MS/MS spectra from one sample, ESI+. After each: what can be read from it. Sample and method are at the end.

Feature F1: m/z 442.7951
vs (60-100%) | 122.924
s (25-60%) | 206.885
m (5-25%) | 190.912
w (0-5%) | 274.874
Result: Reads as inorganic or metal-containing ion. Confidence 0.80. tR 1.8 min.

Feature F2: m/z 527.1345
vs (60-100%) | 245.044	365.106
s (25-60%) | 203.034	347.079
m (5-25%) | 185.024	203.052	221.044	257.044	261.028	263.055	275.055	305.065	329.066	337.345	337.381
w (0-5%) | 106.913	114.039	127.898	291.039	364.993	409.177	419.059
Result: Best ion formula, uncertain: C21H28NaO14+. This scan alone may not settle the call. Confidence 0.76. tR 1.8 min.

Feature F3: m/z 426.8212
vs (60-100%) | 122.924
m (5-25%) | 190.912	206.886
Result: Reads as inorganic or metal-containing ion. Confidence 0.80. tR 1.8 min.

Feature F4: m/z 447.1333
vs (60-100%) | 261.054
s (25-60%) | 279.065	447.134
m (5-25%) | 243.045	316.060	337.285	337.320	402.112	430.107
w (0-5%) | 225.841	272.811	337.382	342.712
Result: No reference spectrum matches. Ranked ion formulas (unconfirmed): C28H19N2O4+ (71% of fragment height); C20H23N4O6S+ (71% of fragment height). Mass differences fit NH3 to 430.107, CH3NO to 402.112. tR 3.3 min.

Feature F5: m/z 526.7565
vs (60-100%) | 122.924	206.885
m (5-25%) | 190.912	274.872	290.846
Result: Reads as inorganic or metal-containing ion. Confidence 0.80. tR 1.8 min.

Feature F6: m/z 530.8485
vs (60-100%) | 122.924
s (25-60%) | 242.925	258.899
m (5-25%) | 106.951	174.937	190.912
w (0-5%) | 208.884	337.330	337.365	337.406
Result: Reads as inorganic or metal-containing ion. Confidence 0.80. tR 1.8 min.

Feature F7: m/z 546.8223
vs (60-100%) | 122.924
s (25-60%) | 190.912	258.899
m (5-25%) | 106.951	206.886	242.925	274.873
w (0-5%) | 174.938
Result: Reads as inorganic or metal-containing ion. Confidence 0.80. tR 1.8 min.

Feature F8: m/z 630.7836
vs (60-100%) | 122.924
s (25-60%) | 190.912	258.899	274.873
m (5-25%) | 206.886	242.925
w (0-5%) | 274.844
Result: Reads as inorganic or metal-containing ion. Confidence 0.80. tR 1.8 min.

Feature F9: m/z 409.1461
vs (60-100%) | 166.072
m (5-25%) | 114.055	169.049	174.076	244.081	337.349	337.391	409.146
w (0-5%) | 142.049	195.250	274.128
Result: Best ion formula, uncertain: C18H26NaO9+. This scan alone may not settle the call. Much of the strong signal is not assigned to this ion. tR 1.9 min.

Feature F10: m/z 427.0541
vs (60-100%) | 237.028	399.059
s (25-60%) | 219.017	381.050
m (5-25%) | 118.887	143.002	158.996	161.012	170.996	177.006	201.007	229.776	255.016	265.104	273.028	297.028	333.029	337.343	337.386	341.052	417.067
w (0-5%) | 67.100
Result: Reads as metal adduct ion. Confidence 0.55. tR 3.3 min.

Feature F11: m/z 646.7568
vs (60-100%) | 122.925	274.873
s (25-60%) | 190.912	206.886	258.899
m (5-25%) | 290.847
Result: Reads as inorganic or metal-containing ion. Confidence 0.80. tR 1.8 min.

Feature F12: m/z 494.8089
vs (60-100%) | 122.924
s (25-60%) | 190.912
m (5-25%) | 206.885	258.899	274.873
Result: Reads as inorganic or metal-containing ion. Confidence 0.80. tR 1.8 min.

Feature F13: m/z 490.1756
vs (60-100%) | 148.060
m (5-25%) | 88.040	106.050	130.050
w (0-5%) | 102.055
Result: Composition C17H32NO15+; not identified further. Class: Organooxygen compounds. This scan alone may not settle the call. Confidence 0.93. tR 1.9 min.

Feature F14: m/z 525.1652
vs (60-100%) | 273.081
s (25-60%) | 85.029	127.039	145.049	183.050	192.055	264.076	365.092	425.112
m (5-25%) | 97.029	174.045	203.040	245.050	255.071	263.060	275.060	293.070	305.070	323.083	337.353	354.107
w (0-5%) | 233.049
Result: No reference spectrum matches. Ranked ion formulas (unconfirmed): C21H35O11P2+ (97% of fragment height). By mass alone: 97.029 C5H5O2+, 85.029 C4H5O2+. tR 1.9 min.

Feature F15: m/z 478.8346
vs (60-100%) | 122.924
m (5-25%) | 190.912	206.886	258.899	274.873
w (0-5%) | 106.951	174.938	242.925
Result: Reads as inorganic or metal-containing ion. Confidence 0.80. tR 1.8 min.

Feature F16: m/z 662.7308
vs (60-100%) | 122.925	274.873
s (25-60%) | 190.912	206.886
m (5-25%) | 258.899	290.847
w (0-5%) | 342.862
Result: Reads as inorganic or metal-containing ion. Confidence 0.80. tR 1.8 min.

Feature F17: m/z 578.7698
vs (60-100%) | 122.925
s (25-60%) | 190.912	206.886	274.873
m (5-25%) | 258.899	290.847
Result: Reads as inorganic or metal-containing ion. Confidence 0.80. tR 1.8 min.

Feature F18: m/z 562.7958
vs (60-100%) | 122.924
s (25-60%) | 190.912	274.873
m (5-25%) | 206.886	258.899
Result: Reads as inorganic or metal-containing ion. Confidence 0.80. tR 1.8 min.

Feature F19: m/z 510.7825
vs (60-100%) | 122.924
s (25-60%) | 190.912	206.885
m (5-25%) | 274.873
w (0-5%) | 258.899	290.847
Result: Reads as inorganic or metal-containing ion. Confidence 0.80. tR 1.8 min.

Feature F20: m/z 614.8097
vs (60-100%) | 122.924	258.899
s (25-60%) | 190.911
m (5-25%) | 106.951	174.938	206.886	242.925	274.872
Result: Reads as inorganic or metal-containing ion. Confidence 0.80. tR 1.8 min.

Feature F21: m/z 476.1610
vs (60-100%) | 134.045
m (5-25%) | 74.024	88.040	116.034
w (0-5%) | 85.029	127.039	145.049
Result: Composition C16H30NO15+; not identified further. This scan alone may not settle the call. Confidence 0.97. tR 1.9 min.

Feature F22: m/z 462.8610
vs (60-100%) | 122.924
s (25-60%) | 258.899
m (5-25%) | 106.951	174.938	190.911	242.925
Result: Reads as inorganic or metal-containing ion. Confidence 0.80. tR 1.8 min.

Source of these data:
Sample origin: Pyrrosia lingua
Instrument: Orbitrap Fusion
Sample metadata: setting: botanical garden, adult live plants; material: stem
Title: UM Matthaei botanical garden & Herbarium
